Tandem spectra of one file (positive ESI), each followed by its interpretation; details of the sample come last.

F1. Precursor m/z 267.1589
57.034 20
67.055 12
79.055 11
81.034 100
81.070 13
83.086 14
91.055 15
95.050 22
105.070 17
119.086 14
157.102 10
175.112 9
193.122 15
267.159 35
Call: C15H23O4+; most likely C15H22O4 as [M+H]+. No structure assigned. Confidence 0.75. Collision energy 27.5.
Annotated peaks: 57.034 C3H5O+; 67.055 C5H7+; 79.055 C6H7+; 81.034 C5H5O+; 81.070 C6H9+; 83.086 C6H11+; 91.055 C7H7+; 95.050 C6H7O+; 105.070 C8H9+; 119.086 C9H11+; 157.102 C12H13+; 175.112 C12H15O+ (loss of C3H8O3); 193.122 C12H17O2+ (loss of C3H6O2); 267.159 C15H23O4+ (precursor)
Chance of each structure for C15H22O4 [M+H]+: O=C(CCCCCCCc1ccco1)OCC1CO1 (in silico): 14%; other: 86%

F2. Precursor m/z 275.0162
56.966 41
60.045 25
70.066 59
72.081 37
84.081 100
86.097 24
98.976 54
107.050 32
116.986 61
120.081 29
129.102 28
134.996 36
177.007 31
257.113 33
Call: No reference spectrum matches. No formula scored well. Small ions: 107.050 C7H7O+, 72.081 C4H10N+, 70.066 C4H8N+. Collision energy 27.5.

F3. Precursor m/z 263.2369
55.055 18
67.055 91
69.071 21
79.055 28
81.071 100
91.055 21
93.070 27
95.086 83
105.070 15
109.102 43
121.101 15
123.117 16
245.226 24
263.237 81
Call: Composition C18H31O+; not identified further. Likely class: Fatty Acyls. Confidence 1.00. Collision energy 27.5.
Annotated peaks: 55.055 C4H7+; 67.055 C5H7+; 69.071 C5H9+; 79.055 C6H7+; 81.071 C6H9+; 91.055 C7H7+; 93.070 C7H9+; 95.086 C7H11+; 105.070 C8H9+; 109.102 C8H13+; 121.101 C9H13+; 123.117 C9H15+; 245.226 C18H29+ (loss of H2O); 263.237 C18H31O+ (precursor)

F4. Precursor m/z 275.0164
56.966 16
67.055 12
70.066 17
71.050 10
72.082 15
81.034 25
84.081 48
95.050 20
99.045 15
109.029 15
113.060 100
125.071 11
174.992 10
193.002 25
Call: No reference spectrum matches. No formula scored well. Small ions: 109.029 C6H5O2+, 81.034 C5H5O+, 71.050 C4H7O+. Collision energy 27.5.

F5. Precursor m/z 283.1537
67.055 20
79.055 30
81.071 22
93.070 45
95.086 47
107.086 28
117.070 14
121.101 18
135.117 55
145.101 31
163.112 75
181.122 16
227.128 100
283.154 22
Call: C15H23O5+; most likely C15H22O5 as [M+H]+. No structure assigned. Confidence 0.81. Collision energy 27.5.
Annotated peaks: 67.055 C5H7+; 79.055 C6H7+; 81.071 C6H9+; 93.070 C7H9+; 95.086 C7H11+; 107.086 C8H11+; 117.070 C9H9+; 121.101 C9H13+; 135.117 C10H15+; 145.101 C11H13+; 163.112 C11H15O+; 181.122 C11H17O2+; 227.128 C12H19O4+ (loss of C3H4O); 283.154 C15H23O5+ (precursor)

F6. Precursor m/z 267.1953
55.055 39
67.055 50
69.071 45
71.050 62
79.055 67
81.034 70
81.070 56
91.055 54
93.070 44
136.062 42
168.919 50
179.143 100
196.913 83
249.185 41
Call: C16H27O3+; most likely C16H26O3 as [M+H]+. No structure assigned. Confidence 0.82. Collision energy 27.5.
Annotated peaks: 55.055 C4H7+; 67.055 C5H7+; 69.071 C5H9+; 71.050 C4H7O+; 79.055 C6H7+; 81.034 C5H5O+; 81.070 C6H9+; 91.055 C7H7+; 93.070 C7H9+; 179.143 C12H19O+ (loss of C4H8O2); 249.185 C16H25O2+ (loss of H2O)

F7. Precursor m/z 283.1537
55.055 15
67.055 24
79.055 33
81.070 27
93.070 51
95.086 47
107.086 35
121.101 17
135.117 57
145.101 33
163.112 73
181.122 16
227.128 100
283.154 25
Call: C15H23O5+; most likely C15H22O5 as [M+H]+. No structure assigned. Confidence 0.81. Collision energy 27.5.
Annotated peaks: 55.055 C4H7+; 67.055 C5H7+; 79.055 C6H7+; 81.070 C6H9+; 93.070 C7H9+; 95.086 C7H11+; 107.086 C8H11+; 121.101 C9H13+; 135.117 C10H15+; 145.101 C11H13+; 163.112 C11H15O+; 181.122 C11H17O2+; 227.128 C12H19O4+ (loss of C3H4O); 283.154 C15H23O5+ (precursor)

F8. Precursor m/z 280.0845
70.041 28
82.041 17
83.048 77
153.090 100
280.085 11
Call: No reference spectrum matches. Ranked ion formulas (unconfirmed): C13H15ClN3O2+ (81% of fragment height). The first would be C13H14ClN3O2 as [M+H]+. Small ions: 82.041 C3H4N3+. Collision energy 27.5.

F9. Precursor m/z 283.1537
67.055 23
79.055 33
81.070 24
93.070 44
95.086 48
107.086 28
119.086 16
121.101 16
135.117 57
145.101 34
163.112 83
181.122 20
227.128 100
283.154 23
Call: C15H23O5+; most likely C15H22O5 as [M+H]+. No structure assigned. Confidence 0.81. Collision energy 27.5.
Annotated peaks: 67.055 C5H7+; 79.055 C6H7+; 81.070 C6H9+; 93.070 C7H9+; 95.086 C7H11+; 107.086 C8H11+; 119.086 C9H11+; 121.101 C9H13+; 135.117 C10H15+; 145.101 C11H13+; 163.112 C11H15O+; 181.122 C11H17O2+; 227.128 C12H19O4+ (loss of C3H4O); 283.154 C15H23O5+ (precursor)

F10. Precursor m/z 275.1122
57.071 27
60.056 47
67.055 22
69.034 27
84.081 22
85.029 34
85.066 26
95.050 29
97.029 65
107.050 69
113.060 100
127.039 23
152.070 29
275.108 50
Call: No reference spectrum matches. No formula scored well. Precursor loses C6H10O5 to 113.060, C6H12O6 to 95.050. Small ions: 127.039 C6H7O3+, 113.060 C6H9O2+, 107.050 C7H7O+, 97.029 C5H5O2+, 95.050 C6H7O+, 85.066 C5H9O+, 85.029 C4H5O2+, 84.081 C5H10N+. Collision energy 27.5.

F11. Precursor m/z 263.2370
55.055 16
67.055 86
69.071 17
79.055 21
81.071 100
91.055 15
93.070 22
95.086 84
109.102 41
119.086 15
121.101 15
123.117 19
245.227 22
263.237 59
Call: Composition C18H31O+; not identified further. Likely class: Fatty Acyls. Confidence 1.00. Collision energy 27.5.
Annotated peaks: 55.055 C4H7+; 67.055 C5H7+; 69.071 C5H9+; 79.055 C6H7+; 81.071 C6H9+; 91.055 C7H7+; 93.070 C7H9+; 95.086 C7H11+; 109.102 C8H13+; 119.086 C9H11+; 121.101 C9H13+; 123.117 C9H15+; 245.227 C18H29+ (loss of H2O); 263.237 C18H31O+ (precursor)

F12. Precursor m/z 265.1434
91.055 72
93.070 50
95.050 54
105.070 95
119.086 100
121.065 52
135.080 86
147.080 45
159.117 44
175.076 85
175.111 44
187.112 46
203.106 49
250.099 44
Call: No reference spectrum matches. No formula scored well. Precursor loses C6H10O4 to 119.086. Small ions: 159.117 C12H15+, 135.080 C9H11O+, 121.065 C8H9O+, 119.086 C9H11+, 105.070 C8H9+, 95.050 C6H7O+, 93.070 C7H9+, 91.055 C7H7+. Collision energy 27.5.

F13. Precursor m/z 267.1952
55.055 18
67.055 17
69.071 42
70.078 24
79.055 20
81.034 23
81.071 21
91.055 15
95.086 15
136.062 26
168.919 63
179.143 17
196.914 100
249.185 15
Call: C16H27O3+; most likely C16H26O3 as [M+H]+. No structure assigned. Confidence 0.82. Collision energy 27.5.
Annotated peaks: 55.055 C4H7+; 67.055 C5H7+; 69.071 C5H9+; 79.055 C6H7+; 81.034 C5H5O+; 81.071 C6H9+; 91.055 C7H7+; 95.086 C7H11+; 179.143 C12H19O+ (loss of C4H8O2); 249.185 C16H25O2+ (loss of H2O)

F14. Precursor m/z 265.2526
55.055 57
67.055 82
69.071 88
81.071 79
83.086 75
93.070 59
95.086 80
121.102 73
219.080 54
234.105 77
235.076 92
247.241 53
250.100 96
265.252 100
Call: Composition C18H33O+; not identified further. Confidence 1.00. Collision energy 27.5.
Annotated peaks: 55.055 C4H7+; 67.055 C5H7+; 69.071 C5H9+; 81.071 C6H9+; 83.086 C6H11+; 93.070 C7H9+; 95.086 C7H11+; 121.102 C9H13+; 265.252 C18H33O+ (precursor)

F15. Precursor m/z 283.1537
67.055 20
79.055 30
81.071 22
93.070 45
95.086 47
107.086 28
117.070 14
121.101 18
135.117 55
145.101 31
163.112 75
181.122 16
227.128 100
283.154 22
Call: C15H23O5+; most likely C15H22O5 as [M+H]+. No structure assigned. Confidence 0.81. Collision energy 27.5.
Annotated peaks: 67.055 C5H7+; 79.055 C6H7+; 81.071 C6H9+; 93.070 C7H9+; 95.086 C7H11+; 107.086 C8H11+; 117.070 C9H9+; 121.101 C9H13+; 135.117 C10H15+; 145.101 C11H13+; 163.112 C11H15O+; 181.122 C11H17O2+; 227.128 C12H19O4+ (loss of C3H4O); 283.154 C15H23O5+ (precursor)

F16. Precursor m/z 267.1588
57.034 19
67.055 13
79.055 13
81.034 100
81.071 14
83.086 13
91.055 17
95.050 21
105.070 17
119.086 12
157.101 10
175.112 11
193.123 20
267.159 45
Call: C15H23O4+; most likely C15H22O4 as [M+H]+. No structure assigned. Confidence 0.75. Collision energy 27.5.
Annotated peaks: 57.034 C3H5O+; 67.055 C5H7+; 79.055 C6H7+; 81.034 C5H5O+; 81.071 C6H9+; 83.086 C6H11+; 91.055 C7H7+; 95.050 C6H7O+; 105.070 C8H9+; 119.086 C9H11+; 157.101 C12H13+; 175.112 C12H15O+ (loss of C3H8O3); 193.123 C12H17O2+ (loss of C3H6O2); 267.159 C15H23O4+ (precursor)
Chance of each structure for C15H22O4 [M+H]+: O=C(CCCCCCCc1ccco1)OCC1CO1 (in silico): 14%; other: 86%

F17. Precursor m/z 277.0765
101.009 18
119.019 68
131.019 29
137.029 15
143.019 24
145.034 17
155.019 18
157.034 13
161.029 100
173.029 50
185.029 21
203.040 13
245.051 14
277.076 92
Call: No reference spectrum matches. No formula scored well. Precursor loses CH4O to 245.051, C5H8O4 to 145.034, C6H10O4 to 131.019. Collision energy 27.5.

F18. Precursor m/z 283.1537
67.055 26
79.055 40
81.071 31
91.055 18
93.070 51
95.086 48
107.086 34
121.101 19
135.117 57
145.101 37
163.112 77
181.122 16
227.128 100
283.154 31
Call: C15H23O5+; most likely C15H22O5 as [M+H]+. No structure assigned. Confidence 0.81. Collision energy 27.5.
Annotated peaks: 67.055 C5H7+; 79.055 C6H7+; 81.071 C6H9+; 91.055 C7H7+; 93.070 C7H9+; 95.086 C7H11+; 107.086 C8H11+; 121.101 C9H13+; 135.117 C10H15+; 145.101 C11H13+; 163.112 C11H15O+; 181.122 C11H17O2+; 227.128 C12H19O4+ (loss of C3H4O); 283.154 C15H23O5+ (precursor)

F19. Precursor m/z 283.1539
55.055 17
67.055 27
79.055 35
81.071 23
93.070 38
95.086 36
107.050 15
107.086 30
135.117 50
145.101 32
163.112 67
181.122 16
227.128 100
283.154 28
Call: C15H23O5+; most likely C15H22O5 as [M+H]+. No structure assigned. Confidence 0.81. Collision energy 27.5.
Annotated peaks: 55.055 C4H7+; 67.055 C5H7+; 79.055 C6H7+; 81.071 C6H9+; 93.070 C7H9+; 95.086 C7H11+; 107.050 C7H7O+; 107.086 C8H11+; 135.117 C10H15+; 145.101 C11H13+; 163.112 C11H15O+; 181.122 C11H17O2+; 227.128 C12H19O4+ (loss of C3H4O); 283.154 C15H23O5+ (precursor)

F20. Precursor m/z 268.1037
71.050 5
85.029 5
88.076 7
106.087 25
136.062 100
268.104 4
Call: [M+H]+ of C10H13N5O4, probably Adenosine, Nc1ncnc2c1ncn2C1OC(CO)C(O)C1O. Confidence 0.78. Collision energy 27.5.
Annotated peaks: 71.050 C4H7O+; 85.029 C4H5O2+; 88.076 C4H10NO+; 136.062 C5H6N5+ protonated adenine; 268.104 C10H14N5O4+ (precursor)
Chance of each structure for C10H13N5O4 [M+H]+: Adenosine, Nc1ncnc2c1ncn2C1OC(CO)C(O)C1O: 78%; other: 22%

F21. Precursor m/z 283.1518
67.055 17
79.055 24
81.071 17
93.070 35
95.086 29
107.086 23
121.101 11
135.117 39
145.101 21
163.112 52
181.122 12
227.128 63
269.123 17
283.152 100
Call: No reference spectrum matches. Ranked ion formulas (unconfirmed): C13H24NaO5+ (79% of fragment height). Small ions: 145.101 C11H13+, 121.101 C9H13+, 107.086 C8H11+, 95.086 C7H11+, 93.070 C7H9+, 81.071 C6H9+, 79.055 C6H7+. Collision energy 27.5.

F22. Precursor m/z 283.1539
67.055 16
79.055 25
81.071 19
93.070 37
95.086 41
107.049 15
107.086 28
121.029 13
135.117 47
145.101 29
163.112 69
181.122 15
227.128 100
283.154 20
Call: C15H23O5+; most likely C15H22O5 as [M+H]+. No structure assigned. Confidence 0.81. Collision energy 27.5.
Annotated peaks: 67.055 C5H7+; 79.055 C6H7+; 81.071 C6H9+; 93.070 C7H9+; 95.086 C7H11+; 107.049 C7H7O+; 107.086 C8H11+; 121.029 C7H5O2+; 135.117 C10H15+; 145.101 C11H13+; 163.112 C11H15O+; 181.122 C11H17O2+; 227.128 C12H19O4+ (loss of C3H4O); 283.154 C15H23O5+ (precursor)

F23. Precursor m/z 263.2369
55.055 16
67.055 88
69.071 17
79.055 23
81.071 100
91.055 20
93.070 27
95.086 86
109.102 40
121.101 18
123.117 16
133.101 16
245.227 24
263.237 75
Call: Composition C18H31O+; not identified further. Likely class: Fatty Acyls. Confidence 1.00. Collision energy 27.5.
Annotated peaks: 55.055 C4H7+; 67.055 C5H7+; 69.071 C5H9+; 79.055 C6H7+; 81.071 C6H9+; 91.055 C7H7+; 93.070 C7H9+; 95.086 C7H11+; 109.102 C8H13+; 121.101 C9H13+; 123.117 C9H15+; 133.101 C10H13+; 245.227 C18H29+ (loss of H2O); 263.237 C18H31O+ (precursor)

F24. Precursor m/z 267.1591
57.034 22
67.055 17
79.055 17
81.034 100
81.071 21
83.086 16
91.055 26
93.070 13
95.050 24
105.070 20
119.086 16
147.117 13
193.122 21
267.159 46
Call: C15H23O4+; most likely C15H22O4 as [M+H]+. No structure assigned. Confidence 0.75. Collision energy 27.5.
Annotated peaks: 57.034 C3H5O+; 67.055 C5H7+; 79.055 C6H7+; 81.034 C5H5O+; 81.071 C6H9+; 83.086 C6H11+; 91.055 C7H7+; 93.070 C7H9+; 95.050 C6H7O+; 105.070 C8H9+; 119.086 C9H11+; 147.117 C11H15+; 193.122 C12H17O2+ (loss of C3H6O2); 267.159 C15H23O4+ (precursor)
Chance of each structure for C15H22O4 [M+H]+: O=C(CCCCCCCc1ccco1)OCC1CO1 (in silico): 14%; other: 86%

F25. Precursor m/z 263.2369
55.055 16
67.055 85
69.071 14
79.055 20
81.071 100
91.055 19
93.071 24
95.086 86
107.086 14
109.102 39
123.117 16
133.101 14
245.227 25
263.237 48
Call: Composition C18H31O+; not identified further. Likely class: Fatty Acyls. Confidence 1.00. Collision energy 27.5.
Annotated peaks: 55.055 C4H7+; 67.055 C5H7+; 69.071 C5H9+; 79.055 C6H7+; 81.071 C6H9+; 91.055 C7H7+; 93.071 C7H9+; 95.086 C7H11+; 107.086 C8H11+; 109.102 C8H13+; 123.117 C9H15+; 133.101 C10H13+; 245.227 C18H29+ (loss of H2O); 263.237 C18H31O+ (precursor)

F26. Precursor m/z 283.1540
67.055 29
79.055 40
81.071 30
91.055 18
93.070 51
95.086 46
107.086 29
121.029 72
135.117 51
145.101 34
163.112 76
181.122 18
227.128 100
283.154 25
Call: C15H23O5+; most likely C15H22O5 as [M+H]+. No structure assigned. Confidence 0.81. Collision energy 27.5.
Annotated peaks: 67.055 C5H7+; 79.055 C6H7+; 81.071 C6H9+; 91.055 C7H7+; 93.070 C7H9+; 95.086 C7H11+; 107.086 C8H11+; 121.029 C7H5O2+; 135.117 C10H15+; 145.101 C11H13+; 163.112 C11H15O+; 181.122 C11H17O2+; 227.128 C12H19O4+ (loss of C3H4O); 283.154 C15H23O5+ (precursor)

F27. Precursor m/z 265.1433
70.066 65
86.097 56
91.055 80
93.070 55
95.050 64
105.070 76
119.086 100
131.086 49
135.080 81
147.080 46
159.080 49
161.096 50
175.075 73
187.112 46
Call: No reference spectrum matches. No formula scored well. Precursor loses C6H10O4 to 119.086. Small ions: 159.080 C11H11O+, 147.080 C10H11O+, 135.080 C9H11O+, 131.086 C10H11+, 119.086 C9H11+, 105.070 C8H9+, 95.050 C6H7O+, 93.070 C7H9+, 91.055 C7H7+, 86.097 C5H12N+. Collision energy 27.5.

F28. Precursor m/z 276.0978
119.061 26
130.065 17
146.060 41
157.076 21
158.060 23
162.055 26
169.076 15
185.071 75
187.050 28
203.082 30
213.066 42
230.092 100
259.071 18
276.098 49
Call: C13H14N3O4+; most likely C13H13N3O4 as [M+H]+. No structure assigned. Confidence 0.84. Collision energy 27.5.
Annotated peaks: 119.061 C7H7N2+; 130.065 C9H8N+; 146.060 C9H8NO+; 157.076 C10H9N2+; 158.060 C10H8NO+; 162.055 C9H8NO2+; 169.076 C11H9N2+; 185.071 C11H9N2O+ (loss of C2H5NO3); 187.050 C10H7N2O2+ (loss of C3H7NO2); 203.082 C11H11N2O2+ (loss of C2H3NO2); 213.066 C12H9N2O2+ (loss of CH5NO2); 230.092 C12H12N3O2+ (loss of CH2O2); 259.071 C13H11N2O4+ (loss of NH3); 276.098 C13H14N3O4+ (precursor)

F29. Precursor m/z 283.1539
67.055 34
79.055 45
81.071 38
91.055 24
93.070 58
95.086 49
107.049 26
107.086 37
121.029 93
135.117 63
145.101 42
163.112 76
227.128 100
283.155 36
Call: C15H23O5+; most likely C15H22O5 as [M+H]+. No structure assigned. Confidence 0.81. Collision energy 27.5.
Annotated peaks: 67.055 C5H7+; 79.055 C6H7+; 81.071 C6H9+; 91.055 C7H7+; 93.070 C7H9+; 95.086 C7H11+; 107.049 C7H7O+; 107.086 C8H11+; 121.029 C7H5O2+; 135.117 C10H15+; 145.101 C11H13+; 163.112 C11H15O+; 227.128 C12H19O4+ (loss of C3H4O); 283.155 C15H23O5+ (precursor)

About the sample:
Study organism: Cucurbita moschata
Mass spectrometer: Q Exactive
Dataset: Reference metabolome of Cucurbita moschata, several tissues, redundant spectra removed
